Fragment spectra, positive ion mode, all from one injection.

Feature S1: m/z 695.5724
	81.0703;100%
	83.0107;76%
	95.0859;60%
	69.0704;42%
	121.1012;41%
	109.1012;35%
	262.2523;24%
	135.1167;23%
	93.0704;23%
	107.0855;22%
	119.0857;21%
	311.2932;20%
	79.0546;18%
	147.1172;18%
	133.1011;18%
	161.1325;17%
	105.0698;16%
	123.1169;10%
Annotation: Small ions: 135.1167 C10H15+, 109.1012 C8H13+, 95.0859 C7H11+, 81.0703 C6H9+, 69.0704 C5H9+. It comes off at 10.3 min.

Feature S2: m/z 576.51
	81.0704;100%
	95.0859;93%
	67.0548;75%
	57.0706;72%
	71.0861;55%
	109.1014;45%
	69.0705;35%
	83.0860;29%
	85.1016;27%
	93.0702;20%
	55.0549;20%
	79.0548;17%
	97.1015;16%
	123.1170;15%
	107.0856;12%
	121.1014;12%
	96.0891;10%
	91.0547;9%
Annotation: Small ions: 109.1014 C8H13+, 95.0859 C7H11+, 81.0704 C6H9+, 71.0861 C5H11+, 67.0548 C5H7+. It comes off at 10.6 min.

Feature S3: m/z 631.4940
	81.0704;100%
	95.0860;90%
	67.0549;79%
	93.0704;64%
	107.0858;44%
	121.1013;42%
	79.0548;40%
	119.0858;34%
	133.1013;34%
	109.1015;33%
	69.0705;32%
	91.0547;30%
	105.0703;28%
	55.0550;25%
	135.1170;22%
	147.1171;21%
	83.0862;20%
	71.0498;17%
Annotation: Small ions: 107.0858 C8H11+, 95.0860 C7H11+, 93.0704 C7H9+, 81.0704 C6H9+, 79.0548 C6H7+. It comes off at 8.4 min.

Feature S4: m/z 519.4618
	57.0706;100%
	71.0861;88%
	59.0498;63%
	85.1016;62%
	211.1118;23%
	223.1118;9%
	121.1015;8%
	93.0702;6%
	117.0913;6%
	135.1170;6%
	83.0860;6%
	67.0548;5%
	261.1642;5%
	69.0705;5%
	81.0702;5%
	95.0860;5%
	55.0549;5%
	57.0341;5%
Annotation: Small ions: 135.1170 C10H15+, 117.0913 C6H13O2+, 93.0702 C7H9+, 85.1016 C6H13+, 71.0861 C5H11+. It comes off at 9.1 min.

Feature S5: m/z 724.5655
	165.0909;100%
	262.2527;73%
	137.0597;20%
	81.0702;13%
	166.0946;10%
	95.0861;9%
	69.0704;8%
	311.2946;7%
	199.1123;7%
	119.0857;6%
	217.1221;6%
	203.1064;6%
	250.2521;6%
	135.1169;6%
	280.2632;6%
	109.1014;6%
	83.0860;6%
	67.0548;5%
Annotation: Small ions: 135.1169 C10H15+, 119.0857 C9H11+, 95.0861 C7H11+, 81.0702 C6H9+, 69.0704 C5H9+. It comes off at 9.7 min.

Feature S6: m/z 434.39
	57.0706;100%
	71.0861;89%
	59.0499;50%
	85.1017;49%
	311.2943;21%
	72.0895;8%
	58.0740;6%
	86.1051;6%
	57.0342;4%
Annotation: Small ions: 85.1017 C6H13+, 71.0861 C5H11+. It comes off at 8.4 min.

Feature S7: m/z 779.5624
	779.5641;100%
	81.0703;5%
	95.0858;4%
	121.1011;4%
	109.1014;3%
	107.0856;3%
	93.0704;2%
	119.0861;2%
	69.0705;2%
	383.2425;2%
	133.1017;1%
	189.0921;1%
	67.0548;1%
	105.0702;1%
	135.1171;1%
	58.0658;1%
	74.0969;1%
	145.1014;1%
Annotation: Small ions: 109.1014 C8H13+, 107.0856 C8H11+, 95.0858 C7H11+, 93.0704 C7H9+, 81.0703 C6H9+. It comes off at 10.3 min.

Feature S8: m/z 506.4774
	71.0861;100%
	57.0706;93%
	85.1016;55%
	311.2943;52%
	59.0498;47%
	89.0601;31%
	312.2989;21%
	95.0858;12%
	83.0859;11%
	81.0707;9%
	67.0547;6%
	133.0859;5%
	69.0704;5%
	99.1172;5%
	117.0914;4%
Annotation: Small ions: 95.0858 C7H11+, 89.0601 C4H9O2+, 85.1016 C6H13+, 83.0859 C6H11+, 71.0861 C5H11+. Often a marker: 89.0601 (polyethylene glycol unit); isomers are possible. It comes off at 8.9 min.

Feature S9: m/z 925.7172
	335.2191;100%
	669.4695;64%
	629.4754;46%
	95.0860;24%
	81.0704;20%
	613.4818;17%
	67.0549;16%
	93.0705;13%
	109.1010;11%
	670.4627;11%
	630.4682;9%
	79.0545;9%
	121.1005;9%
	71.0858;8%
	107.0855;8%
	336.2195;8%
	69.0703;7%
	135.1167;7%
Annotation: Small ions: 109.1010 C8H13+, 95.0860 C7H11+, 93.0705 C7H9+, 81.0704 C6H9+, 67.0549 C5H7+. It comes off at 10.5 min.

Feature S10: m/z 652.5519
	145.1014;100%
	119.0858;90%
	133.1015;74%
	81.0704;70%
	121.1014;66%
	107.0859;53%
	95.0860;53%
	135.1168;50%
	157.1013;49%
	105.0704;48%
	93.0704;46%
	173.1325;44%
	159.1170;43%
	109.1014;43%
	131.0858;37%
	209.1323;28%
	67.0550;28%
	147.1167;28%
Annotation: Small ions: 145.1014 C11H13+, 133.1015 C10H13+, 119.0858 C9H11+, 107.0859 C8H11+, 81.0704 C6H9+. It comes off at 9.1 min.

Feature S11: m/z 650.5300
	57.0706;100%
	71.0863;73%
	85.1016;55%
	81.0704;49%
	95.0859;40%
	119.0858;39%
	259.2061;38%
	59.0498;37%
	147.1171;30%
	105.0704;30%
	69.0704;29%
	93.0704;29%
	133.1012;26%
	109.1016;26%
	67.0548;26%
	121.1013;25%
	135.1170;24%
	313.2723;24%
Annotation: Small ions: 147.1171 C11H15+, 119.0858 C9H11+, 95.0859 C7H11+, 85.1016 C6H13+, 81.0704 C6H9+. It comes off at 8.9 min.

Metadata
Source: Euphorbiaceae
MS platform: Q-Exactive Plus
Preparation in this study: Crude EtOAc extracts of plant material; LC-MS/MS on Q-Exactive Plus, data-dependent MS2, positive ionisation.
Method: Q-Exactive Plus, ddMS2, positive mode
Extract: ethyl acetate
Material: plant crude extract
Setting: New Caledonia
Dataset: New Caledonian Euphorbiaceae part2
Accession: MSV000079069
